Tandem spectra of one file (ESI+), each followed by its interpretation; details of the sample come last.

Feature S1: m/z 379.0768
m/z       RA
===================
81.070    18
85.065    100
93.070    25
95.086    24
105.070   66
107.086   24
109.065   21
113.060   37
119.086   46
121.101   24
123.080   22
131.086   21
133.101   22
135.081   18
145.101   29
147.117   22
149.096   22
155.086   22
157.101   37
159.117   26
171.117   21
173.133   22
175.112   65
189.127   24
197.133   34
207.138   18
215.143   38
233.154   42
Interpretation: Formula candidates: C16H20BrN4O2+ (score 0.63, explains 94%); C19H20ClO4S+ (score 0.11, explains 94%). Top candidate: [M+H]+ of C16H19BrN4O2. Assuming C16H20BrN4O2+: fragments: 207.138 C13H19O2+, 189.127 C13H17O+, 175.112 C12H15O+, 173.133 C13H17+, 171.117 C13H15+, 159.117 C12H15+, 157.101 C12H13+, 155.086 C12H11+, 147.117 C11H15+, 131.086 C10H11+, 119.086 C9H11+, 113.060 C6H9O2+, 109.065 C7H9O+, 107.086 C8H11+, 105.070 C8H9+, 95.086 C7H11+, 93.070 C7H9+, 85.065 C5H9O+, 81.070 C6H9+. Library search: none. It comes off at 601 s.

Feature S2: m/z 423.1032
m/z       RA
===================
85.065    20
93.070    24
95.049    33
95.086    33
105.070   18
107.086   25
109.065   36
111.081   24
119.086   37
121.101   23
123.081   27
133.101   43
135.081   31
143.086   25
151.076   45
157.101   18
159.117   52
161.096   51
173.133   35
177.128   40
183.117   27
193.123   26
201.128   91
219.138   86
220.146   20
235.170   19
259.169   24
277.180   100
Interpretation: By mass alone: 173.133 C13H17+, 159.117 C12H15+, 157.101 C12H13+, 151.076 C9H11O2+, 143.086 C11H11+, 119.086 C9H11+, 111.081 C7H11O+, 109.065 C7H9O+, 107.086 C8H11+, 105.070 C8H9+, 95.086 C7H11+, 95.049 C6H7O+, 93.070 C7H9+, 85.065 C5H9O+. No confident formula. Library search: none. It comes off at 602 s.

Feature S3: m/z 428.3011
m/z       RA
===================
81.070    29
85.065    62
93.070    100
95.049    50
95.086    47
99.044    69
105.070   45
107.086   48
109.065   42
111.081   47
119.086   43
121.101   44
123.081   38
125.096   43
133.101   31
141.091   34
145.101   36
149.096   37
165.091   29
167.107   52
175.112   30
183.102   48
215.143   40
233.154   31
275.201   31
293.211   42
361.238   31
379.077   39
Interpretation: C23H42NO6+; most likely C23H38O6 as [M+NH4]+. No structure assigned. (p = 0.88). It comes off at 602 s.
Annotated peaks: 81.070 C6H9+ | 85.065 C5H9O+ | 93.070 C7H9+ | 95.049 C6H7O+ | 95.086 C7H11+ | 99.044 C5H7O2+ | 105.070 C8H9+ | 107.086 C8H11+ | 109.065 C7H9O+ | 111.081 C7H11O+ | 119.086 C9H11+ | 141.091 C8H13O2+ | 175.112 C12H15O+ | 183.102 C10H15O3+ | 215.143 C15H19O+ | 233.154 C15H21O2+ | 293.211 C18H29O3+ | 361.238 C22H33O4+

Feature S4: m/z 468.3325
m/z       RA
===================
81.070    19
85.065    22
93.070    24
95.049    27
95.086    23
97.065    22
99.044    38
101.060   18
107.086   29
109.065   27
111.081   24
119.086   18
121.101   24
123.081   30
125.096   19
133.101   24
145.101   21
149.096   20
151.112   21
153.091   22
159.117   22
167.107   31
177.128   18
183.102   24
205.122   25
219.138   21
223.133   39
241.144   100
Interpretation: C26H46NO6+; most likely C26H42O6 as [M+NH4]+. No structure assigned. A better scan would help confirm this. (p = 0.90). It comes off at 606 s.
Annotated peaks: 81.070 C6H9+ | 85.065 C5H9O+ | 93.070 C7H9+ | 95.049 C6H7O+ | 95.086 C7H11+ | 97.065 C6H9O+ | 99.044 C5H7O2+ | 101.060 C5H9O2+ | 107.086 C8H11+ | 109.065 C7H9O+ | 111.081 C7H11O+ | 119.086 C9H11+ | 151.112 C10H15O+ | 153.091 C9H13O2+ | 159.117 C12H15+ | 177.128 C12H17O+ | 183.102 C10H15O3+ | 205.122 C13H17O2+ | 219.138 C14H19O2+ | 223.133 C13H19O3+ | 241.144 C13H21O4+

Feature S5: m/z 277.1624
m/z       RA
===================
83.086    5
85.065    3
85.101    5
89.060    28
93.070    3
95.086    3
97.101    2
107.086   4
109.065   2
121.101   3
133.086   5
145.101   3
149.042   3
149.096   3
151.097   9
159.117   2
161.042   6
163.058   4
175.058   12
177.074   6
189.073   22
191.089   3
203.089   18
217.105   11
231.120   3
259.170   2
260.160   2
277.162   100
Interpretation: Tentative composition C17H25OS+. A better scan would help confirm this. (p = 0.90). It comes off at 607 s.
Annotated peaks: 83.086 C6H11+ | 85.065 C5H9O+ | 85.101 C6H13+ | 93.070 C7H9+ | 95.086 C7H11+ | 97.101 C7H13+ | 107.086 C8H11+ | 109.065 C7H9O+ | 149.042 C9H9S+ | 159.117 C12H15+ | 161.042 C10H9S+ | 163.058 C10H11S+ | 175.058 C11H11S+ | 177.074 C11H13S+ | 189.073 C12H13S+ | 191.089 C12H15S+ | 203.089 C13H15S+ | 217.105 C14H17S+ | 231.120 C15H19S+ | 277.162 precursor

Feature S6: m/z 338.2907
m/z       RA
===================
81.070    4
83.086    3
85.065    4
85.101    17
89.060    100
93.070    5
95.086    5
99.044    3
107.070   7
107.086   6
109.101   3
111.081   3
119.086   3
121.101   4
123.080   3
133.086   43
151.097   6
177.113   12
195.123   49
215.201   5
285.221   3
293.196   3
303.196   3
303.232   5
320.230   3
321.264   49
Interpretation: Mass differences fit NH3 to 321.264. By mass alone: 151.097 C6H15O4+, 107.086 C8H11+, 107.070 C4H11O3+, 95.086 C7H11+, 89.060 C4H9O2+, 85.101 C6H13+. No confident formula. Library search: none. It comes off at 607 s.

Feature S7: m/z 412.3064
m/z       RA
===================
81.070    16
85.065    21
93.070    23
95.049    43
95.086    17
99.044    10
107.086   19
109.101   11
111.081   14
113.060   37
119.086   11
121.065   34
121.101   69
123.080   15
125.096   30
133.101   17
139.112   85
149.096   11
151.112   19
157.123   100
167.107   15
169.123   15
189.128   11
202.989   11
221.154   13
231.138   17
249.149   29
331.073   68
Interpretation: C23H42NO5+; most likely C23H38O5 as [M+NH4]+. No structure assigned. (p = 0.86). It comes off at 608 s.
Annotated peaks: 81.070 C6H9+ | 85.065 C5H9O+ | 93.070 C7H9+ | 95.049 C6H7O+ | 95.086 C7H11+ | 99.044 C5H7O2+ | 107.086 C8H11+ | 109.101 C8H13+ | 111.081 C7H11O+ | 113.060 C6H9O2+ | 119.086 C9H11+ | 121.065 C8H9O+ | 139.112 C9H15O+ | 151.112 C10H15O+ | 157.123 C9H17O2+ | 169.123 C10H17O2+ | 189.128 C13H17O+ | 221.154 C14H21O2+

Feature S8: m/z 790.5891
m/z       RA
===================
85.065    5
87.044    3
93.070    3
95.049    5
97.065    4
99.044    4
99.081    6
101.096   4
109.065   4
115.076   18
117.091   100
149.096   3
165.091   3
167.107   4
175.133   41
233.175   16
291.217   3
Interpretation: Likely CC(O)COC(C)COC(C)COC(C)COC(C)COC(C)COC(C)COC(C)COC(C)COC(C)COC(C)COC(C)COC(C)CO (C39H80O14, [M+NH4]+). Class: Organooxygen compounds. A better scan would help confirm this. (p = 0.71). It comes off at 610 s.
Structure candidates for C39H80O14 [M+NH4]+, most likely first: CC(O)COC(C)COC(C)COC(C)COC(C)COC(C)COC(C)COC(C)COC(C)COC(C)COC(C)COC(C)COC(C)CO 71% | something else 29%
Annotated peaks: 85.065 C5H9O+ | 95.049 C6H7O+ | 97.065 C6H9O+ | 99.081 C6H11O+ | 101.096 C6H13O+ | 109.065 C7H9O+ | 115.076 C6H11O2+ | 117.091 C6H13O2+ | 175.133 C9H19O3+ | 233.175 C12H25O4+

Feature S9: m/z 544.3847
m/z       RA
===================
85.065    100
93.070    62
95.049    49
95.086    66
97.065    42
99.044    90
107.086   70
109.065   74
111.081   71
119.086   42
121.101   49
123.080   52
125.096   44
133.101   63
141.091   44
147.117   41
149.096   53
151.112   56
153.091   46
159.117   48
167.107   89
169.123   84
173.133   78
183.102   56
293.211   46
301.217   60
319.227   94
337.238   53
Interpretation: Tentative composition C29H54NO8+. (p = 0.53). It comes off at 610 s.
Annotated peaks: 85.065 C5H9O+ | 93.070 C7H9+ | 95.049 C6H7O+ | 95.086 C7H11+ | 97.065 C6H9O+ | 99.044 C5H7O2+ | 107.086 C8H11+ | 109.065 C7H9O+ | 111.081 C7H11O+ | 119.086 C9H11+ | 141.091 C8H13O2+ | 147.117 C11H15+ | 151.112 C10H15O+ | 153.091 C9H13O2+ | 159.117 C12H15+ | 169.123 C10H17O2+ | 173.133 C13H17+ | 183.102 C10H15O3+ | 293.211 C18H29O3+ | 337.238 C20H33O4+

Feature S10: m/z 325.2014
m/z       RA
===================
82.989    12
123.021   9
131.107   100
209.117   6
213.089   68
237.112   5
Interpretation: C18H29O5+; most likely C18H28O5 as [M+H]+. No structure assigned. A better scan would help confirm this. (p = 0.84). It comes off at 612 s.
Annotated peaks: 131.107 C7H15O2+ | 209.117 C12H17O3+ | 237.112 C13H17O4+

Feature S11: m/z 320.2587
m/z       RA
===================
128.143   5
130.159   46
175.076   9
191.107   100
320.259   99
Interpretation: Tentative composition C20H34NO2+. A better scan would help confirm this. (p = 0.70). It comes off at 613 s.
Annotated peaks: 128.143 C8H18N+ | 130.159 C8H20N+ | 175.076 C11H11O2+ | 191.107 C12H15O2+ | 320.259 precursor

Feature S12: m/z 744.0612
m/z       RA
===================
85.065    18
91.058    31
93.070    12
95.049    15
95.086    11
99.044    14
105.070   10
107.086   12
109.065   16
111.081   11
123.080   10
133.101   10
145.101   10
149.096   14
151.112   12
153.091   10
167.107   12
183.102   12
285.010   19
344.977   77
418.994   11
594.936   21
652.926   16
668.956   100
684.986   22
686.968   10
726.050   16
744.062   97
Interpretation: Mass differences fit H2O to 726.050. By mass alone: 153.091 C9H13O2+, 151.112 C10H15O+, 111.081 C7H11O+, 109.065 C7H9O+, 107.086 C8H11+, 105.070 C8H9+, 99.044 C5H7O2+, 95.086 C7H11+, 95.049 C6H7O+, 93.070 C7H9+, 85.065 C5H9O+. No confident formula. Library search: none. It comes off at 613 s.

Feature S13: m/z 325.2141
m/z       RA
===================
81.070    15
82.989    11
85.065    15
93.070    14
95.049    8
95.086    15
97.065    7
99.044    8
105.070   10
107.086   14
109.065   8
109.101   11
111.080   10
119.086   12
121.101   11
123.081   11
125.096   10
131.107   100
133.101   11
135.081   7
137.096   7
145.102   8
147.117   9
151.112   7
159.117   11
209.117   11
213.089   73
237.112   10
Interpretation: By mass alone: 159.117 C12H15+, 151.112 C10H15O+, 147.117 C11H15+, 137.096 C9H13O+, 131.107 C7H15O2+, 119.086 C9H11+, 111.080 C7H11O+, 109.101 C8H13+, 109.065 C7H9O+, 107.086 C8H11+, 105.070 C8H9+, 99.044 C5H7O2+, 97.065 C6H9O+, 95.086 C7H11+, 95.049 C6H7O+, 93.070 C7H9+, 85.065 C5H9O+, 81.070 C6H9+. Formula candidates: C15H34O5P+ (score 0.13, explains 92%). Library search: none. It comes off at 614 s.

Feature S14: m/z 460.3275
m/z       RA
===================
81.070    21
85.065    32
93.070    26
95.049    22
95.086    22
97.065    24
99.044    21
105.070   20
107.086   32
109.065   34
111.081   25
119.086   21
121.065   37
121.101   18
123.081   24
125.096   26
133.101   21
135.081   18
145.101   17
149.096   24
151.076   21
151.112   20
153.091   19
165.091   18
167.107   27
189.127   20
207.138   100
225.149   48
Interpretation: C24H46NO7+; most likely C24H42O7 as [M+NH4]+. No structure assigned. (p = 0.85). It comes off at 614 s.
Annotated peaks: 81.070 C6H9+ | 85.065 C5H9O+ | 93.070 C7H9+ | 95.049 C6H7O+ | 95.086 C7H11+ | 97.065 C6H9O+ | 99.044 C5H7O2+ | 105.070 C8H9+ | 107.086 C8H11+ | 109.065 C7H9O+ | 111.081 C7H11O+ | 119.086 C9H11+ | 121.065 C8H9O+ | 151.076 C9H11O2+ | 151.112 C10H15O+ | 153.091 C9H13O2+ | 189.127 C13H17O+ | 207.138 C13H19O2+ | 225.149 C13H21O3+

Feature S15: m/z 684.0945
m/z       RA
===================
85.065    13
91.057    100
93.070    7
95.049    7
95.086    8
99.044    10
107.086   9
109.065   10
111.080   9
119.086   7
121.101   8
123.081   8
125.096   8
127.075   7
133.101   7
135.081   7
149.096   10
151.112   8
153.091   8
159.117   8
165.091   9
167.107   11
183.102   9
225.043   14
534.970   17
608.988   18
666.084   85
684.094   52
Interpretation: Mass differences fit H2O to 666.084. By mass alone: 159.117 C12H15+, 153.091 C9H13O2+, 151.112 C10H15O+, 127.075 C7H11O2+, 119.086 C9H11+, 111.080 C7H11O+, 109.065 C7H9O+, 107.086 C8H11+, 99.044 C5H7O2+, 95.086 C7H11+, 95.049 C6H7O+, 93.070 C7H9+, 85.065 C5H9O+. No confident formula. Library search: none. It comes off at 615 s.

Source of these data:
Source given for the study: environmental samples
MS platform: Q Exactive
Preparation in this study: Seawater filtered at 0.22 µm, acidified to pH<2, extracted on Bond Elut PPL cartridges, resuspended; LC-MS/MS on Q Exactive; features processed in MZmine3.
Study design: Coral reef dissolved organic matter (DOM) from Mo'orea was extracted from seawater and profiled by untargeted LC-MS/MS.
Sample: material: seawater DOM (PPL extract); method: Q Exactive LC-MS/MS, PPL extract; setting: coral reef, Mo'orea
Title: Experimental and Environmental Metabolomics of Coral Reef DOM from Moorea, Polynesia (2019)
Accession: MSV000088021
